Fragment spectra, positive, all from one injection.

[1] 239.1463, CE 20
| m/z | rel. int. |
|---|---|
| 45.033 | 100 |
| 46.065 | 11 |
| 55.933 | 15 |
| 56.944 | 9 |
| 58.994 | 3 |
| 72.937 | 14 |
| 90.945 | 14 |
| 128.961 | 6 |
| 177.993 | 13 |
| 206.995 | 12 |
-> Likely formula C10H22O6 ([M+H]+, ion C10H23O6+). This scan alone may not settle the call. (p = 0.92). RT 1377 s.
Fragment ions: m/z 45.033 C2H5O+
Chance of each structure for C10H22O6 [M+H]+: pentaethylene glycol, OCCOCCOCCOCCOCCO (0.27) | other (0.73)

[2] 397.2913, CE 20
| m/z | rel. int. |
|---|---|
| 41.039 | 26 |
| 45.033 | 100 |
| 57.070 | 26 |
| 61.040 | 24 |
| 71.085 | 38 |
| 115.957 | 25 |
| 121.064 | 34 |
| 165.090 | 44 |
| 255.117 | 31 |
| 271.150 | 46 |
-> Best ion formula, uncertain: C23H41O5+. (p = 0.55). RT 1382 s.
Fragment ions: m/z 41.039 C3H5+ | m/z 45.033 C2H5O+ | m/z 57.070 C4H9+ | m/z 71.085 C5H11+ | m/z 121.064 C8H9O+ | m/z 165.090 C10H13O2+
Chance of each structure for C23H40O5 [M+H]+: nonoxynol 4, CCCCCCCCCc1ccc(OCCOCCOCCOCCO)cc1 (0.17) | other (0.83)

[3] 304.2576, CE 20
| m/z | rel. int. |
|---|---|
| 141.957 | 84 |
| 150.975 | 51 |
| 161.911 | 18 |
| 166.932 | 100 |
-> Best ion formula, uncertain: C18H35NNaO+. This ion alone may not settle the call. Much of the strong signal is not assigned to this ion. The spectrum may be mixed. RT 1379 s.

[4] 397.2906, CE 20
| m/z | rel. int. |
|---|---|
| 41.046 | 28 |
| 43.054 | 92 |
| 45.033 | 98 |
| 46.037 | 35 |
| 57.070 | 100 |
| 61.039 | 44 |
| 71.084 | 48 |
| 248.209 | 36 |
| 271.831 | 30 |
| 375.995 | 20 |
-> Fragments with one fitting formula: 45.033 C2H5O+, 43.054 C3H7+. RT 1382 s.

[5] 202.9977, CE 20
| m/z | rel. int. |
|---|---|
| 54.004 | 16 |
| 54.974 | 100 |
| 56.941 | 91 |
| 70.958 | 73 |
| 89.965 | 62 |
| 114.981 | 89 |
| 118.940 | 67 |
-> Reads as inorganic or metal-containing ion. (p = 0.65). RT 1384 s.

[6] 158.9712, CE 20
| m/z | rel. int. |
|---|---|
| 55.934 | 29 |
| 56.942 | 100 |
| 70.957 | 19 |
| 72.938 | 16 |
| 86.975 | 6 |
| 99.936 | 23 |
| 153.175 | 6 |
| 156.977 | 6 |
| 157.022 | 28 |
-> Reads as inorganic or metal-containing ion. (p = 0.65). RT 1384 s.

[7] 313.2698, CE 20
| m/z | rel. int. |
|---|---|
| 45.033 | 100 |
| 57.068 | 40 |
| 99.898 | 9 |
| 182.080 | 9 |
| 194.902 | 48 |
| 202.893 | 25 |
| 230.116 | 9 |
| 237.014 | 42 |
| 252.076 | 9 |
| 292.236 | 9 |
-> Best ion formula, uncertain: C19H37O3+. This scan alone may not settle the call. (p = 0.74). RT 1378 s.
Fragment ions: m/z 45.033 C2H5O+ | m/z 57.068 C4H9+

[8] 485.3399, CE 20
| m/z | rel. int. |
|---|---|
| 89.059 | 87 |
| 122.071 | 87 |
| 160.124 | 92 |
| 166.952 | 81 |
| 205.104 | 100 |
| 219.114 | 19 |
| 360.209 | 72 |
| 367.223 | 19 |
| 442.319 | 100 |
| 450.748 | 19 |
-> Fragments with one fitting formula: 122.071 C6H8N3+, 89.059 C4H9O2+. RT 1377 s.

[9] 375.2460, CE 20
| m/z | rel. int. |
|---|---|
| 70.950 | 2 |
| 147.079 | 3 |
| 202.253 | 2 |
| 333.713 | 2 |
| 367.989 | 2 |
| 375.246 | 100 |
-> Best ion formula, uncertain: C21H36NaO4+. This ion alone may not settle the call. RT 1380 s.

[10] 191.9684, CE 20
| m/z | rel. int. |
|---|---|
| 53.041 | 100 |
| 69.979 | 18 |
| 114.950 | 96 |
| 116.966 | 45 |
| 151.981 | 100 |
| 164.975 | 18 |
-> Reads as inorganic or metal-containing ion. (p = 0.65). RT 1382 s.

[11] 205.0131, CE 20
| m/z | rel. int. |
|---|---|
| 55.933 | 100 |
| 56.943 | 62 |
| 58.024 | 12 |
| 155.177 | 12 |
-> Reads as inorganic or metal-containing ion. (p = 0.65). RT 1383 s.

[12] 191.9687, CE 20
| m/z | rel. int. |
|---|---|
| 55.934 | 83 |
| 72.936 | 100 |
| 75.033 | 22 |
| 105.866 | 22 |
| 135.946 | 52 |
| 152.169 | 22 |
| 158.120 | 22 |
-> Reads as inorganic or metal-containing ion. (p = 0.65). RT 1379 s.

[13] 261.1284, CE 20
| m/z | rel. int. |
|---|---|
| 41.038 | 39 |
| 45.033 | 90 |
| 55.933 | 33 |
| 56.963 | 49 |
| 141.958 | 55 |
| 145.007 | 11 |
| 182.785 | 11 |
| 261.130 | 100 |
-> The ion is C10H22NaO6+. This ion alone may not settle the call. RT 1383 s.

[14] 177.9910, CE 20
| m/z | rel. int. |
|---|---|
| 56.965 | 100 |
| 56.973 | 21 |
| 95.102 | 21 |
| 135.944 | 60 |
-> Reads as inorganic or metal-containing ion. (p = 0.65). RT 1382 s.

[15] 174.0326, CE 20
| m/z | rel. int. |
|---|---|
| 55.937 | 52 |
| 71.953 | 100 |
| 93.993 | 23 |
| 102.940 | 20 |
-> Reads as inorganic or metal-containing ion. (p = 0.65). RT 1383 s.

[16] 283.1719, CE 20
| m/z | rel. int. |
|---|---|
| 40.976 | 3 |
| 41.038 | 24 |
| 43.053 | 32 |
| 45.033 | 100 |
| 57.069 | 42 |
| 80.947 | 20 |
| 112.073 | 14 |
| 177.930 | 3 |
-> Fragments with one fitting formula: 57.069 C4H9+, 45.033 C2H5O+, 41.038 C3H5+. RT 1379 s.

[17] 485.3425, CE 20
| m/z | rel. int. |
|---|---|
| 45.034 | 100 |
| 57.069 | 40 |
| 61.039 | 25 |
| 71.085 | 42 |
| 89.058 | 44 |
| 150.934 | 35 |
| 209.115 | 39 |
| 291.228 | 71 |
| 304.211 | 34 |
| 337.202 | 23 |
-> Best ion formula, uncertain: C27H49O7+. RT 1377 s.

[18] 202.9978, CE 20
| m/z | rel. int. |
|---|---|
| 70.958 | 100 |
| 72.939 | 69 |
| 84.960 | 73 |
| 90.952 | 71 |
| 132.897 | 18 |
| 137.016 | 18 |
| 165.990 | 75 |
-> Reads as inorganic or metal-containing ion. (p = 0.65). RT 1383 s.

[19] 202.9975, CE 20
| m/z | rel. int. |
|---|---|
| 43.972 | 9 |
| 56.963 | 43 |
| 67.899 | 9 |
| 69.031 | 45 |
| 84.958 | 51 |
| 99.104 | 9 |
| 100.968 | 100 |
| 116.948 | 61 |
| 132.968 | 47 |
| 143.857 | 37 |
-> Reads as inorganic or metal-containing ion. (p = 0.65). RT 1378 s.

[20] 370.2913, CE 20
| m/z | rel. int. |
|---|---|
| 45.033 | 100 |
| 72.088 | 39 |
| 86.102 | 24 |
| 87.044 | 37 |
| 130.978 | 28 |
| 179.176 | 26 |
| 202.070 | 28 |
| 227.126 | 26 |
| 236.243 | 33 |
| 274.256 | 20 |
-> Best ion formula, uncertain: C21H40NO4+. Much of the strong signal is not assigned to this ion. RT 1381 s.

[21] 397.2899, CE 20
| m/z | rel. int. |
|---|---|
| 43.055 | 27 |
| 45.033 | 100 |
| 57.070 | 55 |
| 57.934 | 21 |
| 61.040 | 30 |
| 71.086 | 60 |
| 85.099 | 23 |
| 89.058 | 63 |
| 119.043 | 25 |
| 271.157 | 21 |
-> Fragments with one fitting formula: 57.070 C4H9+, 45.033 C2H5O+. RT 1381 s.

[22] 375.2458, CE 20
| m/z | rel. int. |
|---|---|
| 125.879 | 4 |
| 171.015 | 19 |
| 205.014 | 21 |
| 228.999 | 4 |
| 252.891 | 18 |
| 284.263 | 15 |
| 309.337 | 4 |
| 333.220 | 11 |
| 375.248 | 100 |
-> Best ion formula, uncertain: C21H36NaO4+. This ion alone may not settle the call. RT 1381 s.

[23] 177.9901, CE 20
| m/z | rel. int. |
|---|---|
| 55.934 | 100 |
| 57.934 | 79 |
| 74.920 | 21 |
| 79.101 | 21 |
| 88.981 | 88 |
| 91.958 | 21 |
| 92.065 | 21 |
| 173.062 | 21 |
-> Reads as inorganic or metal-containing ion. (p = 0.65). RT 1381 s.

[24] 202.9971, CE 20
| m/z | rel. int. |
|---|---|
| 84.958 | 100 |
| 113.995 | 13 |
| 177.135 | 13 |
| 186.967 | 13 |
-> Reads as inorganic or metal-containing ion. (p = 0.65). RT 1382 s.

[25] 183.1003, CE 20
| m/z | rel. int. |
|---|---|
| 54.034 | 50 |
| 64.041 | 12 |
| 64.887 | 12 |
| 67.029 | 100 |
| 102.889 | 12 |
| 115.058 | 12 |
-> Best ion formula, uncertain: C10H15O3+. This scan alone may not settle the call. Much of the strong signal is not assigned to this ion. RT 1381 s.

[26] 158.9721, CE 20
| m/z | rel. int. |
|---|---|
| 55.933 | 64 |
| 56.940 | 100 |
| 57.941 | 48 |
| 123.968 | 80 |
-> Reads as inorganic or metal-containing ion. (p = 0.65). RT 1380 s.

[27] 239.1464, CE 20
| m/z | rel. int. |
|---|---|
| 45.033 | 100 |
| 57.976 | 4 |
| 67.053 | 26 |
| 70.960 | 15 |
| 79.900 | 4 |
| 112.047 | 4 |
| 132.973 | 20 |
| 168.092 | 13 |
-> Likely formula C10H22O6 ([M+H]+, ion C10H23O6+). This scan alone may not settle the call. (p = 0.92). RT 1380 s.
Fragment ions: m/z 45.033 C2H5O+
Chance of each structure for C10H22O6 [M+H]+: pentaethylene glycol, OCCOCCOCCOCCOCCO (0.27) | other (0.73)

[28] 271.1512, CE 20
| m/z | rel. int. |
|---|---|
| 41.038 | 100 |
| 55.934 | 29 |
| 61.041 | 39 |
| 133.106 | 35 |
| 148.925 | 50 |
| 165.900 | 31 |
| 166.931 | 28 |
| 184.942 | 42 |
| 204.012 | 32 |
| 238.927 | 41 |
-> Fragments with one fitting formula: 41.038 C3H5+. RT 1378 s.

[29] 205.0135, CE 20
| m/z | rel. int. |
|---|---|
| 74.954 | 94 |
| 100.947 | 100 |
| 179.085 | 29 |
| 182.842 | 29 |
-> Reads as inorganic or metal-containing ion. (p = 0.65). RT 1381 s.

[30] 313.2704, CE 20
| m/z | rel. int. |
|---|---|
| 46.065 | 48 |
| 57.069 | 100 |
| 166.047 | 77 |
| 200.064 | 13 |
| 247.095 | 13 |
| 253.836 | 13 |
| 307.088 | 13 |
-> Best ion formula, uncertain: C19H37O3+. Much of the strong signal is not assigned to this ion. RT 1380 s.

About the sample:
Organism or sample type: Homo sapiens
MS platform: Bruker TIMS tof MS
Extract: FASP residue (concentrate)
Material: urine
Sample: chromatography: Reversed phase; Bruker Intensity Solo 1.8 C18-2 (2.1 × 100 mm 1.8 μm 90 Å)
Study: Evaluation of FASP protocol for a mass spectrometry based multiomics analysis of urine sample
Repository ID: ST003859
